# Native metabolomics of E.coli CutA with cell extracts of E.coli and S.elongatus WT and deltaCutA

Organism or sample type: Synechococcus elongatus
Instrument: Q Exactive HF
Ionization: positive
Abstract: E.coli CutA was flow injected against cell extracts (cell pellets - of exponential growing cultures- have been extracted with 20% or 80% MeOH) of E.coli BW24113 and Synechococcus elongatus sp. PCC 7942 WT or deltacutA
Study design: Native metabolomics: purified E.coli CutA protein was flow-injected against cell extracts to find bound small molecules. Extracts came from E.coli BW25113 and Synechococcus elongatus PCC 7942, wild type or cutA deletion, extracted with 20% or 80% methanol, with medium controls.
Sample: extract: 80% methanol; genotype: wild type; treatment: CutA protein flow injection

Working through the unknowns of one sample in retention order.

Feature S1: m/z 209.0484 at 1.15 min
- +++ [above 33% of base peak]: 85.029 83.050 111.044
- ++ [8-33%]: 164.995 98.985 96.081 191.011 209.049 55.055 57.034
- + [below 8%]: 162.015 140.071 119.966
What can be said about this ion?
Small ions: 85.029 C4H5O2+, 83.050 C5H7O+, 55.055 C4H7+.

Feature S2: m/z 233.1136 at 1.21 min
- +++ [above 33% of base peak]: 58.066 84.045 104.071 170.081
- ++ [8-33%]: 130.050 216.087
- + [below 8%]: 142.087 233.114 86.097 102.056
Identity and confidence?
Likely gamma-Glutamyl-2-aminobutyric acid, CCC(NC(=O)CCC(N)C(=O)O)C(=O)O (C9H16N2O5, [M+H]+). Likely class: Carboxylic acids and derivatives.
Chance of each structure for C9H16N2O5 [M+H]+: gamma-Glutamyl-2-aminobutyric acid, CCC(NC(=O)CCC(N)C(=O)O)C(=O)O, p=0.83 | other, p=0.17

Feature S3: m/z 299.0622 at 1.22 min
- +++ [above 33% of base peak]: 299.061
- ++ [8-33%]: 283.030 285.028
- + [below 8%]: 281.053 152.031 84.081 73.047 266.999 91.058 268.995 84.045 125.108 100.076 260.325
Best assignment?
Reads as metal adduct ion.

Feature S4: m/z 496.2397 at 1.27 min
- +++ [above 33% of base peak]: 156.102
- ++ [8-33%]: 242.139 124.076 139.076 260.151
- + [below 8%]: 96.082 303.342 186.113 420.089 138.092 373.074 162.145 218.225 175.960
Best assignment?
Tentative composition C21H38NO12+. Likely class: Organooxygen compounds.

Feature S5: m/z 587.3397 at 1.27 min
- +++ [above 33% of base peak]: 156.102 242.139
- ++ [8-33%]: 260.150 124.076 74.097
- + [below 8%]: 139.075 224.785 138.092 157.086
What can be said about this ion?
Candidate ion formulas, none certain: C25H51N2O13+ (score 0.30, explains 83%). Small ions: 156.102 C8H14NO2+, 124.076 C7H10NO+, 74.097 C4H12N+.

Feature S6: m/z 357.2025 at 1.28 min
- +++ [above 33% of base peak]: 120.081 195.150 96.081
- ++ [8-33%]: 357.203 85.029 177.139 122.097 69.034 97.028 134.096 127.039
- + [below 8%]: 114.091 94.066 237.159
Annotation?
Tentative composition C17H29N2O6+.

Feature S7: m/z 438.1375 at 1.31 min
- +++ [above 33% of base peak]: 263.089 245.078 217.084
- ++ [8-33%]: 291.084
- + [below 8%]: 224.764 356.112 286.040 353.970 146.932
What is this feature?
Candidate ion formulas, none certain: C16H28N3O7S2+ (score 0.10, explains 83%).

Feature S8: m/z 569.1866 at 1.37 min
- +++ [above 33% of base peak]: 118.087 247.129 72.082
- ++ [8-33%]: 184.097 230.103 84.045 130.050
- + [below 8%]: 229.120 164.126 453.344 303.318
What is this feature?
Small ions: 130.050 C5H8NO3+, 118.087 C5H12NO2+, 84.045 C4H6NO+, 72.082 C4H10N+. Often a marker: 84.045 (glutamate or glutamine fragment); isomers are possible.
